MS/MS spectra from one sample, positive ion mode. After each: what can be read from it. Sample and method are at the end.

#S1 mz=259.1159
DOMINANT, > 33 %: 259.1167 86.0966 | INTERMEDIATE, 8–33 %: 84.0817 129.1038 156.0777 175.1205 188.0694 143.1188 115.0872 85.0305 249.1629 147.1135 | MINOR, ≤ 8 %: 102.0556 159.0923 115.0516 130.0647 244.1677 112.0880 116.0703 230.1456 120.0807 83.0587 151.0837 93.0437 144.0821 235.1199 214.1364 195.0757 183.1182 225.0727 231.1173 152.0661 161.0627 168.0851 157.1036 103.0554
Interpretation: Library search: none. Formula: undetermined. Small ions: 143.1188 C7H15N2O+, 130.0647 C9H8N+, 120.0807 C8H10N+, 116.0703 C5H10NO2+, 115.0872 C5H11N2O+, 103.0554 C8H7+, 102.0556 C4H8NO2+, 86.0966 C5H12N+, 84.0817 C5H10N+. Often a marker: 86.0966 (leucine or isoleucine immonium), 84.0817 (lysine or pipecolate immonium); isomers are possible. Eluted at 2.0 min.

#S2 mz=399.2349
DOMINANT, > 33 %: 399.2357 [C17H31N6O5+ precursor] | INTERMEDIATE, 8–33 %: 86.0958 [C5H12N+] 116.0723 84.0431 158.0948 | MINOR, ≤ 8 %: 84.0797 215.1397 [C10H19N2O3+ loss of C7H12N4O2] 115.0852 110.0712 [C5H8N3+] 175.1200 [C6H15N4O2+] 185.0959 [C13H13O+] 152.0677 [C3H10N3O4+] 272.1647 [C15H20N4O+•] 358.2110 [C15H28N5O5+ loss of C2H3N] 300.1891 [C12H24N6O3+•] 225.1208 [C6H17N4O5+ loss of C11H14N2] 112.0869 [C5H10N3+] 186.0971 196.1343 [C11H18NO2+] 386.1993 113.0663 310.8338 163.0497 [C8H7N2O2+] 308.0986 121.0348 197.0879 [C4H13N4O5+] 267.1709 [C14H23N2O3+ loss of C3H8N4O2] 177.1049 294.1862 300.1531 [C11H20N6O4+•] 372.1436 308.0201 102.0619 297.1568 [C13H21N4O4+ loss of C4H10N2O] 382.2261 229.1536
Interpretation: [M+H]+ of C17H30N6O5; a weak lead is CC(C)CC(NC(=O)C1CCC(=O)N1)C(=O)NC(CCCN=C(N)N)C(=O)O or something close to it. This scan alone may not settle the call. Eluted at 2.0 min.
Possible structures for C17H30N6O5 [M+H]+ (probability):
CC(C)CC(NC(=O)C1CCC(=O)N1)C(=O)NC(CCCN=C(N)N)C(=O)O (21%)
Pyroglutamylisoleucylarginine, CCC(C)C(NC(=O)C1CCC(=O)N1)C(=O)NC(CCCN=C(N)N)C(=O)O (12%)
other (67%)

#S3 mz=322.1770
DOMINANT, > 33 %: 120.0814 [C8H10N+] 84.0802 [C5H10N+] | INTERMEDIATE, 8–33 %: 219.1506 [C13H19N2O+ loss of C3H5NO3] 293.0910 98.9747 175.1098 [C10H13N3+•] 247.1419 166.0869 [C9H12NO2+ loss of C7H12N2O2] 84.0445 [C4H6NO+] 114.0947 170.9986 110.0731 129.1005 260.1914 103.0547 [C8H7+] | MINOR, ≤ 8 %: 303.1701 220.1511 287.0990 265.8452 286.1531 312.1704 207.1182 265.1611 275.0885 152.9878 201.0050 219.0216 254.1509 [C12H20N3O3+ loss of C4H4O] 110.9775 156.0824 140.9831 252.7619 105.0617 259.1182 271.1487 85.0396 [C3H5N2O+]
Interpretation: Ion C16H24N3O4+, likely [M+H]+ of C16H23N3O4; structure open. Eluted at 2.0 min.
Possible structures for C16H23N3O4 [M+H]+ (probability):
Phe-Val-Gly, CC(C)C(NC(=O)C(N)Cc1ccccc1)C(=O)NCC(=O)O (14%)
Phe-Gly-Val, CC(C)C(NC(=O)CNC(=O)C(N)Cc1ccccc1)C(=O)O (8%)
other (78%)

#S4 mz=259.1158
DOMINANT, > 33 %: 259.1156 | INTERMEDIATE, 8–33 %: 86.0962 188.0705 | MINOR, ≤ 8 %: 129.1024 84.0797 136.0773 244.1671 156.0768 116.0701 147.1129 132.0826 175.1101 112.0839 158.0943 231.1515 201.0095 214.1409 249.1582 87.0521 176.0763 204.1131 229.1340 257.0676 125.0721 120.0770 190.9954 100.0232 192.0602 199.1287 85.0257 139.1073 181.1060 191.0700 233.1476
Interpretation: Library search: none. Formula: undetermined. Small ions: 156.0768 C6H10N3O2+, 147.1129 C6H15N2O2+, 125.0721 C6H9N2O+, 116.0701 C5H10NO2+, 86.0962 C5H12N+. Often a marker: 86.0962 (leucine or isoleucine immonium); isomers are possible. Eluted at 2.0 min.

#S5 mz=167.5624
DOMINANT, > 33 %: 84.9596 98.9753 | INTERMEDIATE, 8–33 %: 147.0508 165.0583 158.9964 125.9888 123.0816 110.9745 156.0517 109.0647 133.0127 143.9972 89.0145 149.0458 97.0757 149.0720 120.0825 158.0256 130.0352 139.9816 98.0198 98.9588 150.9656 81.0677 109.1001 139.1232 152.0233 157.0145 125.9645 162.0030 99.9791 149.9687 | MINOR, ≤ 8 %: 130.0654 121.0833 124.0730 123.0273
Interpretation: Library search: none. Formula: undetermined. Eluted at 2.0 min.

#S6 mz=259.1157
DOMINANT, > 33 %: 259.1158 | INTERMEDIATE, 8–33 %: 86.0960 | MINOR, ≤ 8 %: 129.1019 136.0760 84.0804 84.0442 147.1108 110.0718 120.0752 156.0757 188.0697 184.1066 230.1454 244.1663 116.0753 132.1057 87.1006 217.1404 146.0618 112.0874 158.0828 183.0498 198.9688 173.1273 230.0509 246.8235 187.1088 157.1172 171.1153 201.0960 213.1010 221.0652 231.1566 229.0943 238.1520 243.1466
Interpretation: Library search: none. Formula: undetermined. Small ions: 86.0960 C5H12N+, 84.0804 C5H10N+, 84.0442 C4H6NO+. Often a marker: 86.0960 (leucine or isoleucine immonium), 84.0804 (lysine or pipecolate immonium), 84.0442 (glutamate or glutamine fragment); isomers are possible. Eluted at 2.0 min.

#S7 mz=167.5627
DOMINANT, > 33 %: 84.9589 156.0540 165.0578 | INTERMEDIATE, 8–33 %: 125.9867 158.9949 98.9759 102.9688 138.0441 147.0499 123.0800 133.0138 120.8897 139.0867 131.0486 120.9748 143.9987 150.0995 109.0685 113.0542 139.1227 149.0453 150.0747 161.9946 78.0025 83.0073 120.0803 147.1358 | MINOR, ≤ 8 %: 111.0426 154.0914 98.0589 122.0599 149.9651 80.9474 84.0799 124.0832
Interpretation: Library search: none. Formula: undetermined. Eluted at 2.0 min.

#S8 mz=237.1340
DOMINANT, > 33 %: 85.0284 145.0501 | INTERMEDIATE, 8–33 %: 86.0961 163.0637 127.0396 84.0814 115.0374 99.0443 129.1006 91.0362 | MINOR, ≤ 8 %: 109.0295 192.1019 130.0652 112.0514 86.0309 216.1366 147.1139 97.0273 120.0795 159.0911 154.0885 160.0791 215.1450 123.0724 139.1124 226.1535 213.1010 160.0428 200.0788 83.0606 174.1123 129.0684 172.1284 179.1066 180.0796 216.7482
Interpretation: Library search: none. Formula: undetermined. Small ions: 130.0652 C9H8N+, 86.0961 C5H12N+, 84.0814 C5H10N+. Often a marker: 86.0961 (leucine or isoleucine immonium); isomers are possible. Eluted at 2.0 min.

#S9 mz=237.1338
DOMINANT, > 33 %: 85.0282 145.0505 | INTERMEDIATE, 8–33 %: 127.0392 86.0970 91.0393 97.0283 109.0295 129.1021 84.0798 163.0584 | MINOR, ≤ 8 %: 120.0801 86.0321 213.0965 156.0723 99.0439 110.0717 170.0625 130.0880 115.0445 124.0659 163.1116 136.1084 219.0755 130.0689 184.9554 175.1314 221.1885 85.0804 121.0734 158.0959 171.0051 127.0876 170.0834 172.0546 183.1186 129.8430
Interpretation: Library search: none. Formula: undetermined. Small ions: 91.0393 C3H7O3+, 86.0970 C5H12N+. Often a marker: 86.0970 (leucine or isoleucine immonium); isomers are possible. Eluted at 2.1 min.

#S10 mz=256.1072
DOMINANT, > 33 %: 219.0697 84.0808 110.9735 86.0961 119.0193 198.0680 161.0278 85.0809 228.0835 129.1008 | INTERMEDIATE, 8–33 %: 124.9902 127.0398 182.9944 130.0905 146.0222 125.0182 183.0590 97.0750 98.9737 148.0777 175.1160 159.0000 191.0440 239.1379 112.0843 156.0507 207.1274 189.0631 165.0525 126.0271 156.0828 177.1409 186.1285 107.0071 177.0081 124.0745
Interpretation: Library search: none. Formula: undetermined. Small ions: 86.0961 C5H12N+, 84.0808 C5H10N+. Often a marker: 86.0961 (leucine or isoleucine immonium), 84.0808 (lysine or pipecolate immonium); isomers are possible. Eluted at 2.1 min.

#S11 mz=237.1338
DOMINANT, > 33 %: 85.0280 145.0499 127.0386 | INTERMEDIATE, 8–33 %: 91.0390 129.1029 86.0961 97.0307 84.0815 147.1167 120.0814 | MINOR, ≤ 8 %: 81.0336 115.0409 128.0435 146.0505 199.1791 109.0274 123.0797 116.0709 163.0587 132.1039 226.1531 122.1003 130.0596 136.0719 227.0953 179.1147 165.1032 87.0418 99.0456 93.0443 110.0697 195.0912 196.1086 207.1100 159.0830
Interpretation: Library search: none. Formula: undetermined. Small ions: 129.1029 C6H13N2O+, 120.0814 C8H10N+, 116.0709 C5H10NO2+, 91.0390 C3H7O3+, 86.0961 C5H12N+, 84.0815 C5H10N+. Often a marker: 86.0961 (leucine or isoleucine immonium); isomers are possible. Eluted at 2.1 min.

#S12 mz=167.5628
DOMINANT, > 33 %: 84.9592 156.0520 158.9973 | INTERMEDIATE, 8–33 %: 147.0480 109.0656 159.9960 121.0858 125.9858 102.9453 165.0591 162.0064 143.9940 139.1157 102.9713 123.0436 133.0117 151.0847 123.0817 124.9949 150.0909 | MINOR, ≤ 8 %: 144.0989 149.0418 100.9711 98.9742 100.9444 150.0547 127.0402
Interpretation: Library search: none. Formula: undetermined. Eluted at 2.1 min.

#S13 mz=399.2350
DOMINANT, > 33 %: 399.2363 [C17H31N6O5+ precursor] | INTERMEDIATE, 8–33 %: 86.0967 [C5H12N+] 129.1031 [C6H13N2O+] 197.1290 [C10H17N2O2+] | MINOR, ≤ 8 %: 129.0648 110.0713 [C5H8N3+] 175.1189 [C6H15N4O2+] 158.0928 [C6H12N3O2+] 116.0713 [C5H10NO2+] 84.0793 85.0286 [C4H5O2+] 163.0625 [C7H7N4O+] 112.0863 [C5H10N3+] 195.1154 382.2045 221.1061 [C12H15NO3+•] 84.0447 [C4H6NO+] 102.0549 [C4H8NO2+] 229.1523 185.0969 [C13H13O+] 215.1378 145.0467 225.1257 [C14H15N3+•] 397.2453 139.0860 [C7H11N2O+] 133.0981 [C5H13N2O2+] 115.0893 396.6998 397.1700 255.1497 303.1837 [C16H23N4O2+ loss of CH8N2O3] 169.0979 [C8H13N2O2+] 326.1201 157.0991 286.1713 176.0826 [C9H10N3O+]
Interpretation: Likely Pyroglutamylisoleucylarginine, CCC(C)C(NC(=O)C1CCC(=O)N1)C(=O)NC(CCCN=C(N)N)C(=O)O or a close isomer (C17H30N6O5, [M+H]+). Eluted at 2.1 min.
Possible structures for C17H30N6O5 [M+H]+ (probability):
CC(C)CC(NC(=O)C1CCC(=O)N1)C(=O)NC(CCCN=C(N)N)C(=O)O (15%)
Pyroglutamylisoleucylarginine, CCC(C)C(NC(=O)C1CCC(=O)N1)C(=O)NC(CCCN=C(N)N)C(=O)O (12%)
other (73%)

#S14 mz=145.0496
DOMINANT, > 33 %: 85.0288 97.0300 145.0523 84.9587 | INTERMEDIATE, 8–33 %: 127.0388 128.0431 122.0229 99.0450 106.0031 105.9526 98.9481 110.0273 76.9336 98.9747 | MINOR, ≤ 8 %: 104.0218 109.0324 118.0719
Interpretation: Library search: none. Formula: undetermined. Neutral losses: H2O to 127.0388, CH2O2 to 99.0450, C2H4O2 to 85.0288. Small ions: 99.0450 C5H7O2+, 85.0288 C4H5O2+. Eluted at 2.1 min.

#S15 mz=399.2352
DOMINANT, > 33 %: 399.2367 | INTERMEDIATE, 8–33 %: 86.0964 [C5H12N+] 85.0287 [C4H5O2+] | MINOR, ≤ 8 %: 110.0711 [C5H8N3+] 129.1026 [C6H13N2O+] 116.0708 [C5H10NO2+] 145.0493 [C6H9O4+] 84.0807 [C5H10N+] 175.1193 [C6H15N4O2+] 197.1272 [C8H15N5O+•] 163.0609 112.0873 [C5H10N3+] 158.0936 [C6H12N3O2+] 382.2032 397.2344 84.0442 [C4H6NO+] 120.0781 157.0969 [C7H13N2O2+] 221.1032 [C10H13N4O2+ loss of C7H18N2O3] 185.0932 [C8H13N2O3+] 130.0989 127.0409 [C9H5N+•] 136.0718 [C3H10N3O3+] 102.0541 141.0667 [C6H9N2O2+] 318.8305 97.0270 [C3H3N3O+•] 199.1426 173.1297 [C8H17N2O2+] 87.0976 113.0705 [C5H9N2O+] 312.1931 [C15H26N3O4+ loss of C2H5N3O] 249.1002 [C13H15NO4+•] 215.1395 [C10H19N2O3+ loss of C7H12N4O2] 272.1752 [C16H22N3O+ loss of CH9N3O4] 201.1226
Interpretation: Ion C17H31N6O5+, likely [M+H]+ of C17H30N6O5; structure open. This scan alone may not settle the call. Eluted at 2.1 min.
Possible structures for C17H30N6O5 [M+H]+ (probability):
CC(C)CC(NC(=O)C1CCC(=O)N1)C(=O)NC(CCCN=C(N)N)C(=O)O (12%)
Pyroglutamylisoleucylarginine, CCC(C)C(NC(=O)C1CCC(=O)N1)C(=O)NC(CCCN=C(N)N)C(=O)O (4%)
other (84%)

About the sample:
Organism or sample type: Eggerthella lenta
Instrument: maXis
Preparation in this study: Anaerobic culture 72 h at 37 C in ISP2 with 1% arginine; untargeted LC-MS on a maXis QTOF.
Medium: ISP2 with 1% arginine
Time: 72 h
Method: maXis
Strain: 1356FAA
Setting: anaerobic, 37 C
Dataset: UCSF E lenta cultures of 30 isolates
